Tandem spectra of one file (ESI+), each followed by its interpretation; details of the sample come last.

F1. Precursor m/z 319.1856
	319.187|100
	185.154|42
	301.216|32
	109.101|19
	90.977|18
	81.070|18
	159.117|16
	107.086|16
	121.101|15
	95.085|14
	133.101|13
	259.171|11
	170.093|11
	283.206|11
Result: Small ions: 170.093 C7H12N3O2+, 159.117 C12H15+, 133.101 C10H13+, 121.101 C9H13+, 109.101 C8H13+, 107.086 C8H11+, 95.085 C7H11+, 81.070 C6H9+. Observed at 10.1 min.

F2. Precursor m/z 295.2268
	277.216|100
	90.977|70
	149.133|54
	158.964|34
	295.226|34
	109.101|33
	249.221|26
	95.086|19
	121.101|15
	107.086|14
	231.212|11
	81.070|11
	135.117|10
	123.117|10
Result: C18H31O3+; most likely C18H30O3 as [M+H]+. No structure assigned. Estimated probability 0.73. Observed at 10.1 min.
Assigned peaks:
- 295.226 precursor
- 277.216 C18H29O2+ (loss of H2O)
- 249.221 C17H29O+ (loss of CH2O2)
- 231.212 C17H27+ (loss of CH2O2 + H2O)
- 149.133 C11H17+
- 135.117 C10H15+
- 123.117 C9H15+
- 121.101 C9H13+
- 109.101 C8H13+
- 107.086 C8H11+
- 95.086 C7H11+
- 81.070 C6H9+

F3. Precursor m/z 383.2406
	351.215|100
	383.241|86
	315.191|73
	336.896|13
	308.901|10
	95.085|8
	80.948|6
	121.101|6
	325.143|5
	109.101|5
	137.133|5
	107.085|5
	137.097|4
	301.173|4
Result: Mass differences fit CH4O to 351.215. Small ions: 121.101 C9H13+, 109.101 C8H13+, 95.085 C7H11+. Observed at 10.2 min.

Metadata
Source given for the study: environmental samples
Acquired on: Q Exactive
Extract: solid phase extraction (PPL)
Setting: pier surface seawater
Material: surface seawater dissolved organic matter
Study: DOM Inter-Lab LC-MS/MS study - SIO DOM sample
